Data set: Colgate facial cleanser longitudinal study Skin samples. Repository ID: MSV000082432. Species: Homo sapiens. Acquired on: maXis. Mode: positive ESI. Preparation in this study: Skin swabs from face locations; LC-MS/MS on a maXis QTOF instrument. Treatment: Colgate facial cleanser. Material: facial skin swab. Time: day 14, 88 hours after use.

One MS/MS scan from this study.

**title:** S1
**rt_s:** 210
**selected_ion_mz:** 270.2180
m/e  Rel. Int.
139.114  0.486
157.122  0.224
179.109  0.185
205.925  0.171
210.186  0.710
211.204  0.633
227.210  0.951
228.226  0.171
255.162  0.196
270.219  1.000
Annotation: Candidate ion formulas, none certain: C14H28N3O2+ (55% of fragment height).
